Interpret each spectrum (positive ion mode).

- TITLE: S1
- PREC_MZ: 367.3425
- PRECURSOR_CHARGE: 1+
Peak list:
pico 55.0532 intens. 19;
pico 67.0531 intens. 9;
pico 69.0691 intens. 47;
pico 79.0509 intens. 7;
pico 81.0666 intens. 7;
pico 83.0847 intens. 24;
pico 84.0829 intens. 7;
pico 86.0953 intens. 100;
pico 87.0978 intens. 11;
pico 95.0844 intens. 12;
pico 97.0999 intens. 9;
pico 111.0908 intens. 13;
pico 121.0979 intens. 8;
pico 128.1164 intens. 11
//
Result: Low-mass fragments fit 97.0999 C7H13+, 86.0953 C5H12N+, 83.0847 C6H11+, 69.0691 C5H9+, 55.0532 C4H7+. Often a marker: 86.0953 (leucine or isoleucine immonium); isomers are possible. It comes off at 179 s.

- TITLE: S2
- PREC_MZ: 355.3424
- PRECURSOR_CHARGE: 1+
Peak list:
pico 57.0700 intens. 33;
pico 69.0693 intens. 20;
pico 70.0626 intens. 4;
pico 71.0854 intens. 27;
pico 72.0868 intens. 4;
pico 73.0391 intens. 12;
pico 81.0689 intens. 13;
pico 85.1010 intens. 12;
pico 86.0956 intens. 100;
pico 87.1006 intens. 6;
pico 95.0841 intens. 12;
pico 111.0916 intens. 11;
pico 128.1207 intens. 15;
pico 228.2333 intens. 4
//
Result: Low-mass fragments fit 111.0916 C6H11N2+, 86.0956 C5H12N+, 85.1010 C6H13+, 73.0391 C2H5N2O+, 71.0854 C5H11+, 69.0693 C5H9+, 57.0700 C4H9+. Often a marker: 86.0956 (leucine or isoleucine immonium); isomers are possible. Ranked ion formulas (unconfirmed): C20H43N4O+ (score 0.12, explains 85%). It comes off at 180 s.

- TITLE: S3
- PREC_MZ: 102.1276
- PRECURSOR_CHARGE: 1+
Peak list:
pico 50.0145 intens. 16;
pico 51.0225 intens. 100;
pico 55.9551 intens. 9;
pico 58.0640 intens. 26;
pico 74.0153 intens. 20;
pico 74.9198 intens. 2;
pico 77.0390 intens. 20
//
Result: Ion C6H16N+, likely [M+H]+ of C6H15N; structure open. It comes off at 182 s.

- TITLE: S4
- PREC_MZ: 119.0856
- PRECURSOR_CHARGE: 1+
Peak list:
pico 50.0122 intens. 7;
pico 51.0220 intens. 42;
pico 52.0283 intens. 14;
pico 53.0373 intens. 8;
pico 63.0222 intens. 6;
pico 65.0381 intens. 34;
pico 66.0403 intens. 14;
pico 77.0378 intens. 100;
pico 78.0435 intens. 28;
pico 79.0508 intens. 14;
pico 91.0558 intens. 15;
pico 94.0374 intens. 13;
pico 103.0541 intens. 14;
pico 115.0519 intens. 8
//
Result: Ion formula C9H11+; adduct and structure open. This scan alone may not settle the call. (p = 0.98). It comes off at 170 s.
Peak formulas, by exact mass: 103.0541 C8H7+ loss of CH4; 77.0378 C6H5+ loss of C3H6; 65.0381 C5H5+ loss of C4H6; 63.0222 C5H3+ loss of C4H8; 53.0373 C4H5+ loss of C5H6; 51.0220 C4H3+ loss of C5H8

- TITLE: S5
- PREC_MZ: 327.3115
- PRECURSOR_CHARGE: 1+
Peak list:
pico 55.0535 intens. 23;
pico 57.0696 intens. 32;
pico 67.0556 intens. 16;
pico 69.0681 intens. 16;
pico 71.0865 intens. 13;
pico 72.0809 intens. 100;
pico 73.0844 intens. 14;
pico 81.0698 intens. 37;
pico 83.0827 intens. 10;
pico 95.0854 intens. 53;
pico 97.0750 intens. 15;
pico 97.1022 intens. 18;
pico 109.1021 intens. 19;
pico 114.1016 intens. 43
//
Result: Low-mass fragments fit 109.1021 C8H13+, 97.1022 C7H13+, 95.0854 C7H11+, 81.0698 C6H9+, 72.0809 C4H10N+, 71.0865 C5H11+, 67.0556 C5H7+, 57.0696 C4H9+, 55.0535 C4H7+. Ranked ion formulas (unconfirmed): C18H39N4O+ (score 0.13, explains 75%). It comes off at 162 s.

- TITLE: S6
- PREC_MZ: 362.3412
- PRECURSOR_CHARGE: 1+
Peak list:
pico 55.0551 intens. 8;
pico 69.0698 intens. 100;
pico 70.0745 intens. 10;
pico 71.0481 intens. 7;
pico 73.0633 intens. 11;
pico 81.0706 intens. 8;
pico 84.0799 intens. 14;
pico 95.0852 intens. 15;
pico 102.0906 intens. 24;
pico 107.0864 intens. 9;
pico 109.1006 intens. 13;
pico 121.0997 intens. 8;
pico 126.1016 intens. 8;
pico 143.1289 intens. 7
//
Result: Ranked ion formulas (unconfirmed): C24H44NO+ (score 0.81, explains 81%). If right, neutral C24H43NO, [M+H]+. Under C24H44NO+: fragment formulas: 121.0997 C9H13+, 109.1006 C8H13+, 107.0864 C8H11+, 102.0906 C5H12NO+, 95.0852 C7H11+, 84.0799 C5H10N+, 81.0706 C6H9+, 73.0633 C4H9O+, 71.0481 C4H7O+, 69.0698 C5H9+, 55.0551 C4H7+. It comes off at 176 s.

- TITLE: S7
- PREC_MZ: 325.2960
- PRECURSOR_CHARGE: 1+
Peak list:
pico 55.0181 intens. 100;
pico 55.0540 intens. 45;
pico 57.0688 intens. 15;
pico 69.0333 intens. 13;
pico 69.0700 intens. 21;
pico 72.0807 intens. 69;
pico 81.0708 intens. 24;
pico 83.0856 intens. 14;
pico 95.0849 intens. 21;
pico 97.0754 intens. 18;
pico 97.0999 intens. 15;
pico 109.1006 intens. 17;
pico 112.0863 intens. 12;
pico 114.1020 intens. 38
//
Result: Low-mass fragments fit 97.0999 C7H13+, 83.0856 C6H11+, 81.0708 C6H9+, 72.0807 C4H10N+, 69.0700 C5H9+, 57.0688 C4H9+, 55.0540 C4H7+, 55.0181 C3H3O+. Ranked ion formulas (unconfirmed): C18H37N4O+ (score 0.14, explains 88%). It comes off at 160 s.

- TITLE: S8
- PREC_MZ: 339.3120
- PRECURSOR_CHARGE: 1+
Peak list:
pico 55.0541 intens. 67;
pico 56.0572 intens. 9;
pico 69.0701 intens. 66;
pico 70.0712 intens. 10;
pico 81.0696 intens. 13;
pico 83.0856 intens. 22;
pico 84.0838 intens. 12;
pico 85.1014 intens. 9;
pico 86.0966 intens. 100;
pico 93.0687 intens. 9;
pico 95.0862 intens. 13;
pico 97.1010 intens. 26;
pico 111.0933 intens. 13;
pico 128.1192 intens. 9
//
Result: Low-mass fragments fit 97.1010 C7H13+, 95.0862 C7H11+, 86.0966 C5H12N+, 85.1014 C6H13+, 83.0856 C6H11+, 69.0701 C5H9+, 55.0541 C4H7+. Often a marker: 86.0966 (leucine or isoleucine immonium); isomers are possible. Ranked ion formulas (unconfirmed): C19H39N4O+ (score 0.13, explains 77%). It comes off at 160 s.

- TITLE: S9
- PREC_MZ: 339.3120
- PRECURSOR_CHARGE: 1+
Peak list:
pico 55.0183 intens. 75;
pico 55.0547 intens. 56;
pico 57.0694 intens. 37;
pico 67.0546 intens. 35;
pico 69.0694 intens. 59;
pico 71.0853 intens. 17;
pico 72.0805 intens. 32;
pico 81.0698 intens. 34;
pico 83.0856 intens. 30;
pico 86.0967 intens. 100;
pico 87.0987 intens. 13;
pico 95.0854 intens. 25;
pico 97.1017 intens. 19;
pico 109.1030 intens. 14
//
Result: Low-mass fragments fit 97.1017 C7H13+, 95.0854 C7H11+, 86.0967 C5H12N+, 83.0856 C6H11+, 81.0698 C6H9+, 72.0805 C4H10N+, 71.0853 C5H11+, 69.0694 C5H9+, 67.0546 C5H7+, 57.0694 C4H9+, 55.0547 C4H7+, 55.0183 C3H3O+. Often a marker: 86.0967 (leucine or isoleucine immonium); isomers are possible. Ranked ion formulas (unconfirmed): C19H39N4O+ (score 0.13, explains 93%). It comes off at 172 s.

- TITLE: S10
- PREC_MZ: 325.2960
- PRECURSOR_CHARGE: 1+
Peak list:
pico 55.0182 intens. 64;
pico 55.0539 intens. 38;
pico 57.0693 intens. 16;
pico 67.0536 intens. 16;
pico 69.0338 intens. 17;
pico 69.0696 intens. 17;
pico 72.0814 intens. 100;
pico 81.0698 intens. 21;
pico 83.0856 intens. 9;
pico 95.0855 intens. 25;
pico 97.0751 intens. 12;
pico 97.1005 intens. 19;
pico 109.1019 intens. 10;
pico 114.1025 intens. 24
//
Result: Low-mass fragments fit 109.1019 C8H13+, 97.1005 C7H13+, 95.0855 C7H11+, 83.0856 C6H11+, 81.0698 C6H9+, 72.0814 C4H10N+, 69.0696 C5H9+, 57.0693 C4H9+, 55.0539 C4H7+, 55.0182 C3H3O+. Ranked ion formulas (unconfirmed): C18H37N4O+ (score 0.22, explains 100%). It comes off at 161 s.

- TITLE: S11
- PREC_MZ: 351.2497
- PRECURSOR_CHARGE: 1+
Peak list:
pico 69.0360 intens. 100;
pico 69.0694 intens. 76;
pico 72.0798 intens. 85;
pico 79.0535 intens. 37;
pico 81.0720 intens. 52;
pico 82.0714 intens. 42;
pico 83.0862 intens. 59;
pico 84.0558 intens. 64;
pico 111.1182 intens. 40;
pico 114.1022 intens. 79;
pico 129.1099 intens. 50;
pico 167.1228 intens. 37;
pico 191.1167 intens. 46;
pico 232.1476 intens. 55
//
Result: Low-mass fragments fit 111.1182 C8H15+, 83.0862 C6H11+, 72.0798 C4H10N+, 69.0694 C5H9+. It comes off at 184 s.

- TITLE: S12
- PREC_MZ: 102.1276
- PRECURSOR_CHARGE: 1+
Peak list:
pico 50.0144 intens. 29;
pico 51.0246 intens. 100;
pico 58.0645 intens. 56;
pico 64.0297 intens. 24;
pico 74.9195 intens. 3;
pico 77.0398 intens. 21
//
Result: Ion formula C6H16N+; adduct and structure open. This scan alone may not settle the call. Some main peaks are unassigned, so the spectrum may be mixed. It comes off at 178 s.

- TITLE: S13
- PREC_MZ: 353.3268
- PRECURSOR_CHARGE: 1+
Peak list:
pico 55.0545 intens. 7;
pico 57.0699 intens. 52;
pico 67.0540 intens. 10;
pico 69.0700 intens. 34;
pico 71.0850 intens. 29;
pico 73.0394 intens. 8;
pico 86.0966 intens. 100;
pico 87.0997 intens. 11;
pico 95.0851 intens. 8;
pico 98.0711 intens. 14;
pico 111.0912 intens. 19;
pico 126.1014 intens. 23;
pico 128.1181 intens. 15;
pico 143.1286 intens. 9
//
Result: Low-mass fragments fit 86.0966 C5H12N+, 73.0394 C2H5N2O+, 71.0850 C5H11+, 69.0700 C5H9+, 57.0699 C4H9+, 55.0545 C4H7+. Often a marker: 86.0966 (leucine or isoleucine immonium); isomers are possible. It comes off at 180 s.

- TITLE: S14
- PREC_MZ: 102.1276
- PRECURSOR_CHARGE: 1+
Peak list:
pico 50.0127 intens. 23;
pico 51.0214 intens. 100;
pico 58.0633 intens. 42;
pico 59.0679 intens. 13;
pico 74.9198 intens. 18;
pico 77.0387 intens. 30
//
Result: Ion formula C6H16N+; adduct and structure open. This scan alone may not settle the call. Some main peaks are unassigned, so the spectrum may be mixed. It comes off at 173 s.

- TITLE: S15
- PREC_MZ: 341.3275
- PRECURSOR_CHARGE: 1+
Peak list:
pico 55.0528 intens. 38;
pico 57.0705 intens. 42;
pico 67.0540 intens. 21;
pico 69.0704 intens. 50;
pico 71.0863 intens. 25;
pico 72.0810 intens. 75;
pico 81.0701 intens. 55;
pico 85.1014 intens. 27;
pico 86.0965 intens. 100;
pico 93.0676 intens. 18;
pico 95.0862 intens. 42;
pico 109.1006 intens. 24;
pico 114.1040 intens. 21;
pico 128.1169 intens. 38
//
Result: Low-mass fragments fit 128.1169 C6H14N3+, 95.0862 C7H11+, 86.0965 C5H12N+, 85.1014 C6H13+, 81.0701 C6H9+, 72.0810 C4H10N+, 71.0863 C5H11+, 69.0704 C5H9+, 57.0705 C4H9+, 55.0528 C4H7+. Often a marker: 86.0965 (leucine or isoleucine immonium); isomers are possible. It comes off at 172 s.

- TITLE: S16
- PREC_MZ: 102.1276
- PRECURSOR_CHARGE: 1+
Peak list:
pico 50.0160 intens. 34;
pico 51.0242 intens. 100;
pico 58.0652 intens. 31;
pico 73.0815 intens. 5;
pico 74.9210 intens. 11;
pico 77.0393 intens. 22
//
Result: Ion C6H16N+, likely [M+H]+ of C6H15N; structure open. It comes off at 181 s.

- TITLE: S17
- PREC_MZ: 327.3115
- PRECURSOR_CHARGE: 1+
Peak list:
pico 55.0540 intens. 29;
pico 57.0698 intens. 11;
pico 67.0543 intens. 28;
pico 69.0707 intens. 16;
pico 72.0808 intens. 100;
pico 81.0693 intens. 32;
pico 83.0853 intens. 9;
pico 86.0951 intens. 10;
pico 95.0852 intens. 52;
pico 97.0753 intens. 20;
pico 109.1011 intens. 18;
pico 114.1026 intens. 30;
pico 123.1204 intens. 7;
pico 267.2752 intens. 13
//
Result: Low-mass fragments fit 109.1011 C8H13+, 86.0951 C5H12N+, 83.0853 C6H11+, 72.0808 C4H10N+, 69.0707 C5H9+, 67.0543 C5H7+, 57.0698 C4H9+, 55.0540 C4H7+. Ranked ion formulas (unconfirmed): C18H39N4O+ (score 0.10, explains 84%). It comes off at 160 s.

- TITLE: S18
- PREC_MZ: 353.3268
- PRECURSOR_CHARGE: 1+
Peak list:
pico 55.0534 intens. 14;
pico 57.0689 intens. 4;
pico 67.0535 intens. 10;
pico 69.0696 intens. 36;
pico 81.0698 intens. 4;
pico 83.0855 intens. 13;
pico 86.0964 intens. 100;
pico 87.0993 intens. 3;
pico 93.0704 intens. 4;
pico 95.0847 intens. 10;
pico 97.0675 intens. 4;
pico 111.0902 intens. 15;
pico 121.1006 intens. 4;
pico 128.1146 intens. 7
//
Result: Low-mass fragments fit 86.0964 C5H12N+, 83.0855 C6H11+, 69.0696 C5H9+, 55.0534 C4H7+. Often a marker: 86.0964 (leucine or isoleucine immonium); isomers are possible. Ranked ion formulas (unconfirmed): C20H41N4O+ (score 0.15, explains 80%). It comes off at 167 s.

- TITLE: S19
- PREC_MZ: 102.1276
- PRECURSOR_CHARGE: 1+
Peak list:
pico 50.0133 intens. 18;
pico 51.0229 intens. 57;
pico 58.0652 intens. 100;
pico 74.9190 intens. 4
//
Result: [M+H]+ of C6H15N, probably Triethylamine, CCN(CC)CC. Likely class: Organonitrogen compounds. (p = 0.76). It comes off at 184 s.
Peak formulas, by exact mass: 58.0652 C3H8N+ loss of C3H8
Ranked candidates for C6H15N [M+H]+: Triethylamine, CCN(CC)CC 0.76; something else 0.24

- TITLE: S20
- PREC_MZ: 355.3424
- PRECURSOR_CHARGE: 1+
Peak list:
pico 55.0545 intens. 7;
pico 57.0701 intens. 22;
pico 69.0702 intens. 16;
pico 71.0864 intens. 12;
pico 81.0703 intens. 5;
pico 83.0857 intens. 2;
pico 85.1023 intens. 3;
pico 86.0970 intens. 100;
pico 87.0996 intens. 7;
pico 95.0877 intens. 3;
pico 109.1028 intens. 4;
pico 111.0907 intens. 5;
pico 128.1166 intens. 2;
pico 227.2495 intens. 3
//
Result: Low-mass fragments fit 86.0970 C5H12N+, 71.0864 C5H11+, 69.0702 C5H9+, 57.0701 C4H9+, 55.0545 C4H7+. Often a marker: 86.0970 (leucine or isoleucine immonium); isomers are possible. Ranked ion formulas (unconfirmed): C20H43N4O+ (score 0.12, explains 82%). It comes off at 180 s.

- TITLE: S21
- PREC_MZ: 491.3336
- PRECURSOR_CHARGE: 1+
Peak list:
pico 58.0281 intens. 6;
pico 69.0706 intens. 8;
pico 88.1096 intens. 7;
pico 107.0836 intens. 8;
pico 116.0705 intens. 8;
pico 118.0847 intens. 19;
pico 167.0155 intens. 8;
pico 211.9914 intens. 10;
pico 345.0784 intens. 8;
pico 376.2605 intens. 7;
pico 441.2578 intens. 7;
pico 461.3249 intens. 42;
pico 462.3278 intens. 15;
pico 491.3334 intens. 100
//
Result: Tentative composition C27H48NaO6+. This ion alone may not settle the call. (p = 0.54). It comes off at 163 s.
Peak formulas, by exact mass: 491.3334 precursor; 461.3249 C26H46NaO5+ loss of CH2O; 69.0706 C5H9+

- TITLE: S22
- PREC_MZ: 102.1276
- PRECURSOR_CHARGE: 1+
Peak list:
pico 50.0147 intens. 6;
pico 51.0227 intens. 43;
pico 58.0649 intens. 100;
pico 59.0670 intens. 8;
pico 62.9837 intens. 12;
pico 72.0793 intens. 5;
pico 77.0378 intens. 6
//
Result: Ion C6H16N+, likely [M+H]+ of C6H15N; structure open. Likely class: Organonitrogen compounds. (p = 0.86). It comes off at 171 s.
Peak formulas, by exact mass: 72.0793 C4H10N+ loss of C2H6; 58.0649 C3H8N+ loss of C3H8
Ranked candidates: Triethylamine, CCN(CC)CC as [M+H]+ 0.41; trimethyl(propyl)azanium, CCC[N+](C)(C)C as [M]+ 0.06; N,N-dimethylbutylamine, CCCCN(C)C as [M+H]+ 0.05; hexylamine, CCCCCCN as [M+H]+ 0.03; something else 0.45

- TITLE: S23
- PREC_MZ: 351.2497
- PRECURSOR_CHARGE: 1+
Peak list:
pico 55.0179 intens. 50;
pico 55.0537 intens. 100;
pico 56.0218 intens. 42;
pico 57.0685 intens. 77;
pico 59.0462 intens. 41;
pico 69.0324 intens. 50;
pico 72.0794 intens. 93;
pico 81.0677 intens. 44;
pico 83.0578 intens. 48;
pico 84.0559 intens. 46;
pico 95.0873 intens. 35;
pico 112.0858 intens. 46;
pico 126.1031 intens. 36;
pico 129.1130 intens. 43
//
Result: Low-mass fragments fit 72.0794 C4H10N+, 57.0685 C4H9+, 55.0537 C4H7+, 55.0179 C3H3O+. It comes off at 183 s.

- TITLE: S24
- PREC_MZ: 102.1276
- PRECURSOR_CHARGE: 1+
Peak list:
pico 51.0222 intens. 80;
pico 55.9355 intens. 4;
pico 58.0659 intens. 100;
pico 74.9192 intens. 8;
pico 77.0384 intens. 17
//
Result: Ion C6H16N+, likely [M+H]+ of C6H15N; structure open. Likely class: Organonitrogen compounds. (p = 0.87). It comes off at 171 s.
Peak formulas, by exact mass: 58.0659 C3H8N+ loss of C3H8
Ranked candidates: Triethylamine, CCN(CC)CC as [M+H]+ 0.41; trimethyl(propyl)azanium, CCC[N+](C)(C)C as [M]+ 0.06; N,N-dimethylbutylamine, CCCCN(C)C as [M+H]+ 0.05; hexylamine, CCCCCCN as [M+H]+ 0.03; something else 0.45

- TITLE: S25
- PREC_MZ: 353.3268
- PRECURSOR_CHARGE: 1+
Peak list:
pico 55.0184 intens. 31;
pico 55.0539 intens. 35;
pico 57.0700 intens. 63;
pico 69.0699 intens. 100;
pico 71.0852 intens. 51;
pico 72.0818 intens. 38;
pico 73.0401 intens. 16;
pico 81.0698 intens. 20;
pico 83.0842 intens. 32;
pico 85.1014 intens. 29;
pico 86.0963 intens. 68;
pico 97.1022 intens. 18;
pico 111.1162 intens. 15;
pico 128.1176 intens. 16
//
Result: Low-mass fragments fit 111.1162 C8H15+, 97.1022 C7H13+, 86.0963 C5H12N+, 85.1014 C6H13+, 83.0842 C6H11+, 81.0698 C6H9+, 73.0401 C2H5N2O+, 72.0818 C4H10N+, 71.0852 C5H11+, 69.0699 C5H9+, 57.0700 C4H9+, 55.0539 C4H7+, 55.0184 C3H3O+. Often a marker: 86.0963 (leucine or isoleucine immonium); isomers are possible. It comes off at 172 s.

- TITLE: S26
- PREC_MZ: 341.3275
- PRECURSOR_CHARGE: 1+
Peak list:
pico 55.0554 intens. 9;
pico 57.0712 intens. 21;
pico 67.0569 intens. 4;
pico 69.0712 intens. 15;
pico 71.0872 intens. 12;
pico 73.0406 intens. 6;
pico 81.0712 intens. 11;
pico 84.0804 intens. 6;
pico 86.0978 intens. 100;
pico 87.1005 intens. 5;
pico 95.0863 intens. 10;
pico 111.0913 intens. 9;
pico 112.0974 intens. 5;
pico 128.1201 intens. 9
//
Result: Low-mass fragments fit 95.0863 C7H11+, 86.0978 C5H12N+, 84.0804 C5H10N+, 81.0712 C6H9+, 73.0406 C2H5N2O+, 69.0712 C5H9+, 57.0712 C4H9+, 55.0554 C4H7+. Often a marker: 86.0978 (leucine or isoleucine immonium); isomers are possible. It comes off at 169 s.

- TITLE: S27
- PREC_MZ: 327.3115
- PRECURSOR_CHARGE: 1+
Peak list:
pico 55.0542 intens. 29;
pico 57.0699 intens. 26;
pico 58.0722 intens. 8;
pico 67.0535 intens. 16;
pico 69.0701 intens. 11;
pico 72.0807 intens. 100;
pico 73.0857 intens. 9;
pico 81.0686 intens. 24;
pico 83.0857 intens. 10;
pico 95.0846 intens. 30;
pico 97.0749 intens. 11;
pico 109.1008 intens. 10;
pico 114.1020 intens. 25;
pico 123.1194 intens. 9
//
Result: Ranked ion formulas (unconfirmed): C18H39N4O+ (score 0.83, explains 82%). If right, neutral C18H38N4O, [M+H]+. Under C18H39N4O+: fragment formulas: 114.1020 C5H12N3+, 109.1008 C8H13+, 97.0749 C5H9N2+, 95.0846 C7H11+, 83.0857 C6H11+, 81.0686 C6H9+, 72.0807 C4H10N+, 69.0701 C5H9+, 67.0535 C5H7+, 57.0699 C4H9+, 55.0542 C4H7+. It comes off at 162 s.

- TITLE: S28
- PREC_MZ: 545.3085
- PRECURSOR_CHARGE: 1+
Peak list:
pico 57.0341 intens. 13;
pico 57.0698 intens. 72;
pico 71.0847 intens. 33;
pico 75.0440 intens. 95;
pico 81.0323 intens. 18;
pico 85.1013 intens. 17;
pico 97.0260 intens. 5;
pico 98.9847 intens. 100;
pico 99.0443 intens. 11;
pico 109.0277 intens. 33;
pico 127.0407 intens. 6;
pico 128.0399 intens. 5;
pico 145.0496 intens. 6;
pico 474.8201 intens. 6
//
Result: Tentatively the lipid LPI O-15:0 (C24H49O11P, [M+H]+). (p = 0.78). It comes off at 160 s.
Peak formulas, by exact mass: 145.0496 C6H9O4+; 109.0277 C6H5O2+; 99.0443 C5H7O2+; 98.9847 H4O4P+; 85.1013 C6H13+; 81.0323 C5H5O+; 75.0440 C3H7O2+; 71.0847 C5H11+; 57.0698 C4H9+; 57.0341 C3H5O+

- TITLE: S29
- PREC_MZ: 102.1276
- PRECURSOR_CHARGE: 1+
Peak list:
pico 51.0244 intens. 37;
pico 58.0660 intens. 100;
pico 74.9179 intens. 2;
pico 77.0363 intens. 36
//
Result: Ion C6H16N+, likely [M+H]+ of C6H15N; structure open. Likely class: Organonitrogen compounds. This scan alone may not settle the call. (p = 0.91). It comes off at 177 s.
Peak formulas, by exact mass: 58.0660 C3H8N+ loss of C3H8
Ranked candidates for C6H15N [M+H]+: Triethylamine, CCN(CC)CC 0.33; Dipropylamine, CCCNCCC 0.09; 1,3-Dimethylbutylamine, CC(C)CC(C)N 0.09; N,N-dimethylbutylamine, CCCCN(C)C 0.08; something else 0.41

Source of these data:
Source given for the study: Marine sponges, algae and tunicates
Study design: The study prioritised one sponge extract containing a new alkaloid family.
Method: UPLC-QTOF MS/MS, Agilent 6545
Material: marine sponge n-BuOH extract
Extract: n-BuOH partition of EtOH extract
Data set: Marine Specimens Lab
